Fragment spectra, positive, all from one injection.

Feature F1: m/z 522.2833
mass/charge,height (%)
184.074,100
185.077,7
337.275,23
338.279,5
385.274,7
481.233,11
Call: Tentatively the lipid LPS 18:2 (C24H44NO9P, [M+H]+). (p = 0.64). Elutes at 6.7 min.
Assigned peaks: m/z 184.074 C5H15NO4P+; m/z 337.275 C21H37O3+; m/z 385.274 C18H42O6P+

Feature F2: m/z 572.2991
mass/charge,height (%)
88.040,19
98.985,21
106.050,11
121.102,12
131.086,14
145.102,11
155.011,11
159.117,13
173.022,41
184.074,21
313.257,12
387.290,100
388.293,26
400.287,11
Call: Tentatively the lipid LPS 22:5 (C28H46NO9P, [M+H]+). (p = 0.65). Elutes at 6.9 min.
Assigned peaks: m/z 88.040 C3H6NO2+; m/z 98.985 H4O4P+; m/z 106.050 C3H8NO3+; m/z 121.102 C9H13+; m/z 131.086 C10H11+; m/z 145.102 C11H13+; m/z 155.011 C3H8O5P+; m/z 159.117 C12H15+; m/z 173.022 C3H10O6P+; m/z 184.074 C5H15NO4P+; m/z 387.290 C25H39O3+; m/z 400.287 C25H38NO3+

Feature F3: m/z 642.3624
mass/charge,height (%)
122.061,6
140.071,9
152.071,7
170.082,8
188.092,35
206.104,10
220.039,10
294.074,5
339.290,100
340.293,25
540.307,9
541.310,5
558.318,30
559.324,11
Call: Fragments with one fitting formula: 170.082 C8H12NO3+, 122.061 C7H8NO+. Elutes at 7.0 min.

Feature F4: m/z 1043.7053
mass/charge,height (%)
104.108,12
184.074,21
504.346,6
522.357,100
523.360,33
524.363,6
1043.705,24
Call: Ion formula C52H105N2O14P2+; adduct and structure open. Some main peaks are unassigned, so the spectrum may be mixed. Elutes at 7.2 min.

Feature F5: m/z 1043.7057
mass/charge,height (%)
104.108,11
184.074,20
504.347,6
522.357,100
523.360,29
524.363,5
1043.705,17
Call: Ion formula C52H105N2O14P2+; adduct and structure open. Some main peaks are unassigned, so the spectrum may be mixed. Elutes at 7.2 min.

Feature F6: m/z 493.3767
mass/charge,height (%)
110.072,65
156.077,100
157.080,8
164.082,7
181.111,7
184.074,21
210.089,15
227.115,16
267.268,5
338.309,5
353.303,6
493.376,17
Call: Tentatively CCCCCCCCCCCCCCCCCC(=O)NCCC(=O)NC(Cc1cnc[nH]1)C(=O)O or a related isomer (C27H48N4O4, [M+H]+). (p = 0.69). Elutes at 7.3 min.
Assigned peaks: m/z 110.072 C5H8N3+; m/z 156.077 C6H10N3O2+; m/z 164.082 C8H10N3O+; m/z 184.074 C9H12O4+•; m/z 210.089 C9H12N3O3+; m/z 227.115 C9H15N4O3+; m/z 493.376 precursor
Possible structures for C27H48N4O4 [M+H]+ (probability): CCCCCCCCCCCCCCCCCC(=O)NCCC(=O)NC(Cc1cnc[nH]1)C(=O)O 0.69; not listed 0.31

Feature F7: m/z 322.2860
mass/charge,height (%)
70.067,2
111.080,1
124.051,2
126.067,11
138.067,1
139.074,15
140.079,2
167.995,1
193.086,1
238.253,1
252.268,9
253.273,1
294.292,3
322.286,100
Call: Ion formula probably C19H36N3O+. (p = 0.54). Elutes at 7.4 min.
Assigned peaks: m/z 111.080 C7H11O+; m/z 124.051 C5H6N3O+; m/z 126.067 C5H8N3O+; m/z 138.067 C6H8N3O+; m/z 139.074 C6H9N3O+•; m/z 238.253 C16H32N+; m/z 294.292 C18H36N3+; m/z 322.286 precursor

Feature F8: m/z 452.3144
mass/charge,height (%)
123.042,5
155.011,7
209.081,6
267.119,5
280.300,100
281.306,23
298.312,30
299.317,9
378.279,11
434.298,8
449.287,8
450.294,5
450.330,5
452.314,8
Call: Ion formula probably C22H47NO6P+. This scan alone may not settle the call. (p = 0.84). Elutes at 7.4 min.
Assigned peaks: m/z 155.011 C3H8O5P+; m/z 280.300 C19H38N+; m/z 298.312 C19H40NO+; m/z 378.279 C19H41NO4P+; m/z 452.314 precursor

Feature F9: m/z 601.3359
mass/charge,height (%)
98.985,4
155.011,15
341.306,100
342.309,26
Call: Probably LPI 18:0, C27H53O12P, as [M+H]+. (p = 0.78). Elutes at 7.4 min.
Assigned peaks: m/z 98.985 H4O4P+; m/z 155.011 C3H8O5P+; m/z 341.306 C21H41O3+

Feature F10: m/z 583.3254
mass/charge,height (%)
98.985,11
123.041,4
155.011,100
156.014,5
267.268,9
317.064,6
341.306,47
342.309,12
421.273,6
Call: Probably LPI 18:0, C27H53O12P, as [M+H-H2O]+. (p = 0.77). Elutes at 7.4 min.
Assigned peaks: m/z 98.985 H4O4P+; m/z 155.011 C3H8O5P+; m/z 317.064 C9H18O10P+; m/z 341.306 C21H41O3+; m/z 421.273 C21H42O6P+

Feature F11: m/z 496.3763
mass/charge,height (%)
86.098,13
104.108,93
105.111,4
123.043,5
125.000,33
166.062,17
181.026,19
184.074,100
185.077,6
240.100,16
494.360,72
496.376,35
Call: Tentatively the lipid LPC O-17:0 (C25H54NO6P, [M+H]+). This scan alone may not settle the call. (p = 0.58). Elutes at 7.5 min.
Assigned peaks: m/z 86.098 C5H12N+; m/z 104.108 C5H14NO+; m/z 125.000 C2H6O4P+; m/z 166.062 C9H10O3+•; m/z 181.026 C5H10O5P+; m/z 184.074 C5H15NO4P+; m/z 240.100 C8H19NO5P+; m/z 496.376 precursor

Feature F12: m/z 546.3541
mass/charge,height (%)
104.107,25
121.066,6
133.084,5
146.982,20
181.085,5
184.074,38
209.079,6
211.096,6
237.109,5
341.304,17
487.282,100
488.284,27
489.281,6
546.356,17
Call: Tentatively the lipid LPC 18:0 (C26H54NO7P, [M+Na]+). (p = 0.55). Elutes at 7.7 min.
Assigned peaks: m/z 104.107 C5H14NO+; m/z 121.066 C8H9O+; m/z 146.982 C2H5NaO4P+; m/z 181.085 C8H14NaO3+; m/z 487.282 C23H45NaO7P+; m/z 546.356 precursor

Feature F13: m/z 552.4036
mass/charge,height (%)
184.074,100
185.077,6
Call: Likely formula C28H58NO7P ([M+H]+, ion C28H59NO7P+). Class: Glycerophospholipids. (p = 0.97). Elutes at 7.7 min.
Assigned peaks: m/z 184.074 C5H15NO4P+

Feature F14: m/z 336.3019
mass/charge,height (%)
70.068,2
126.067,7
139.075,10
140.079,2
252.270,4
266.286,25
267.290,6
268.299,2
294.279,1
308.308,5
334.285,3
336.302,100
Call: Likely formula C20H37N3O ([M+H]+, ion C20H38N3O+). (p = 0.72). Elutes at 7.7 min.
Assigned peaks: m/z 126.067 C5H8N3O+; m/z 139.075 C6H9N3O+•; m/z 252.270 C17H34N+; m/z 266.286 C18H36N+; m/z 308.308 C19H38N3+; m/z 336.302 precursor

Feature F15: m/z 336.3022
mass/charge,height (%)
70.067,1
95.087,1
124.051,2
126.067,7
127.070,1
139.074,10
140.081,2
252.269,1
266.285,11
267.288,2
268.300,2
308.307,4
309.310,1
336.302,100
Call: Likely formula C20H37N3O ([M+H]+, ion C20H38N3O+). (p = 0.76). Elutes at 7.8 min.
Assigned peaks: m/z 95.087 C7H11+; m/z 124.051 C5H6N3O+; m/z 126.067 C5H8N3O+; m/z 139.074 C6H9N3O+•; m/z 266.285 C18H36N+; m/z 268.300 C18H38N+; m/z 308.307 C19H38N3+; m/z 336.302 precursor

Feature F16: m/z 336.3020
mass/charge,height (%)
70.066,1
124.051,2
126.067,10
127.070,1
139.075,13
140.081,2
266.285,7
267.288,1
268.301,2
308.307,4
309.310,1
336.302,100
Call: Likely formula C20H37N3O ([M+H]+, ion C20H38N3O+). (p = 0.76). Elutes at 7.8 min.
Assigned peaks: m/z 70.066 C4H8N+; m/z 124.051 C5H6N3O+; m/z 126.067 C5H8N3O+; m/z 139.075 C6H9N3O+•; m/z 266.285 C18H36N+; m/z 268.301 C18H38N+; m/z 308.307 C19H38N3+; m/z 336.302 precursor

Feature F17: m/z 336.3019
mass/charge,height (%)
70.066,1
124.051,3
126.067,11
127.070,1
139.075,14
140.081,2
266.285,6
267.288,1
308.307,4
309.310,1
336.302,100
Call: Likely formula C20H37N3O ([M+H]+, ion C20H38N3O+). (p = 0.76). Elutes at 7.9 min.
Assigned peaks: m/z 70.066 C4H8N+; m/z 124.051 C5H6N3O+; m/z 126.067 C5H8N3O+; m/z 139.075 C6H9N3O+•; m/z 266.285 C18H36N+; m/z 308.307 C19H38N3+; m/z 336.302 precursor

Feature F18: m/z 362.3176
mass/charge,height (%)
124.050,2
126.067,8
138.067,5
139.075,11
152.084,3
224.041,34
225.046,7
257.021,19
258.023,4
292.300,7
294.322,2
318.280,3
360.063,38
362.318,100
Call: Fragments with one fitting formula: 138.067 C6H8N3O+, 126.067 C5H8N3O+. Elutes at 8.0 min.

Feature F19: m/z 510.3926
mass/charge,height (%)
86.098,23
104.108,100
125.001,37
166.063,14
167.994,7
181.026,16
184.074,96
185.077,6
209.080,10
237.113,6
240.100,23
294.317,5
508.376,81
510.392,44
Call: Likely formula C26H56NO6P ([M+H]+, ion C26H57NO6P+). Class: Glycerophospholipids. (p = 0.96). Elutes at 8.0 min.
Assigned peaks: m/z 104.108 C5H14NO+; m/z 125.001 C2H6O4P+; m/z 166.063 C5H13NO3P+; m/z 181.026 C5H10O5P+; m/z 184.074 C5H15NO4P+; m/z 240.100 C8H19NO5P+; m/z 294.317 C20H40N+; m/z 510.392 precursor

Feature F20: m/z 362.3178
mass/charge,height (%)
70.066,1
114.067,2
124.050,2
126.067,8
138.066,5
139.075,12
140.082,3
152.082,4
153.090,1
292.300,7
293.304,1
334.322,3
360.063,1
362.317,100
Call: Fragments with one fitting formula: 152.082 C7H10N3O+, 138.066 C6H8N3O+, 126.067 C5H8N3O+, 114.067 C4H8N3O+. Ranked ion formulas (unconfirmed): C22H40N3O+ (score 0.42, explains 64%). Elutes at 8.0 min.

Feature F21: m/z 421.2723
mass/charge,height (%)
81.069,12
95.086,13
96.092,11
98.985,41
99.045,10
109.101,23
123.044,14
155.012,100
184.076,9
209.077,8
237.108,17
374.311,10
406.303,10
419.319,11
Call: Ion formula probably C21H42O6P+. (p = 0.59). Elutes at 8.2 min.
Assigned peaks: m/z 81.069 C6H9+; m/z 95.086 C7H11+; m/z 98.985 H4O4P+; m/z 99.045 C5H7O2+; m/z 109.101 C8H13+; m/z 155.012 C3H8O5P+

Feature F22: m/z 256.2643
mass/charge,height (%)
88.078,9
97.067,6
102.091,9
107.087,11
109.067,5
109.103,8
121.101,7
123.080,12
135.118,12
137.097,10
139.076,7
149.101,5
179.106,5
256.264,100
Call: Ion formula C16H34NO+; adduct and structure open. This scan alone may not settle the call. Elutes at 8.3 min.

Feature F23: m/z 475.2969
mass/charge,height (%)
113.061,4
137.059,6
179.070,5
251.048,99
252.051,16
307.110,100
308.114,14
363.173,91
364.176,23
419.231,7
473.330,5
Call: Likely formula C28H43O4P ([M+H]+, ion C28H44O4P+). Class: Organic phosphoric acids and derivatives. (p = 0.88). Elutes at 8.3 min.
Assigned peaks: m/z 251.048 C12H12O4P+; m/z 307.110 C16H20O4P+; m/z 363.173 C20H28O4P+
Possible structures for C28H43O4P [M+H]+ (probability): bis(2,4-ditert-butylphenyl) hydrogen phosphate, CC(C)(C)c1ccc(OP(=O)(O)Oc2ccc(C(C)(C)C)cc2C(C)(C)C)c(C(C)(C)C)c1 0.30; bis(2,6-ditert-butylphenyl) hydrogen phosphate, CC(C)(C)c1cccc(C(C)(C)C)c1OP(=O)(O)Oc1c(C(C)(C)C)cccc1C(C)(C)C 0.07; CC(C)(C)CC(C)(C)c1ccc(OP(=O)(O)Oc2ccc(C(C)(C)CC(C)(C)C)cc2)cc1 0.04; bis(3,5-ditert-butylphenyl) hydrogen phosphate, CC(C)(C)c1cc(OP(=O)(O)Oc2cc(C(C)(C)C)cc(C(C)(C)C)c2)cc(C(C)(C)C)c1 0.03; not listed 0.56

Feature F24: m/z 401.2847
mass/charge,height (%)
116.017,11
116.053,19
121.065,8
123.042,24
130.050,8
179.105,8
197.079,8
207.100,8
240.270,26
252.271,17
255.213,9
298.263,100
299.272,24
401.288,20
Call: Ranked ion formulas (unconfirmed): C21H41N2O3S+ (score 0.18, explains 43%). Elutes at 8.4 min.

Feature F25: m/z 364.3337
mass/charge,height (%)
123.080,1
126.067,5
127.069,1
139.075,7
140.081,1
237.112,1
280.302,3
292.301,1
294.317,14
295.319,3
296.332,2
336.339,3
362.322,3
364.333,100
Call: Neutral losses: CO to 336.339. Ranked ion formulas (unconfirmed): C22H42N3O+ (score 0.11, explains 62%). Elutes at 8.5 min.

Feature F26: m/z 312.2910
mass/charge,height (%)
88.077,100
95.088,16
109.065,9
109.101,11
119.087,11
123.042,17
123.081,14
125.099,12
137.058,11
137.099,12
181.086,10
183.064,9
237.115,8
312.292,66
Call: Ion formula C19H38NO2+; adduct and structure open. This scan alone may not settle the call. (p = 0.97). Elutes at 8.6 min.
Assigned peaks: m/z 88.077 C4H10NO+; m/z 109.065 C7H9O+; m/z 109.101 C8H13+; m/z 123.081 C8H11O+; m/z 312.292 precursor

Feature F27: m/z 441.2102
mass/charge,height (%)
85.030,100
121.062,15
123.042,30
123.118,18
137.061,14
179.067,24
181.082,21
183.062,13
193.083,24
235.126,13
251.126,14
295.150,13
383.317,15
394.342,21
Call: Fragments with one fitting formula: 137.061 C8H9O2+, 123.118 C9H15+. Elutes at 8.6 min.

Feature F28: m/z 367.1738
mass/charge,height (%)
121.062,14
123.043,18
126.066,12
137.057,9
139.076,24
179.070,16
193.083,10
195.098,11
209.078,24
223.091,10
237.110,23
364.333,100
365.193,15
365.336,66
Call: Ion formula probably C17H28NaO7+. The call may need more than this one scan. Some main peaks are unassigned, so the spectrum may be mixed. Elutes at 9.0 min.

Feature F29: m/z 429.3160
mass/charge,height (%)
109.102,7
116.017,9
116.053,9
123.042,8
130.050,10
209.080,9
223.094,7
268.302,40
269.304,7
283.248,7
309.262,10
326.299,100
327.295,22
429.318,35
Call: Likely formula C23H44N2O3S ([M+H]+, ion C23H45N2O3S+). Elutes at 9.1 min.

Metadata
Source given for the study: food metagenome
Instrument: maXis
Preparation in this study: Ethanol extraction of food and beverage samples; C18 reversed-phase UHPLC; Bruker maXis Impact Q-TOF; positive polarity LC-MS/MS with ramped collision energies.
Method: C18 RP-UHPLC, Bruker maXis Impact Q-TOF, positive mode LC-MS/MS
Material: food and beverage
Extract: ethanol
Dataset: Global Foodomics dataset 3500
Keywords: food
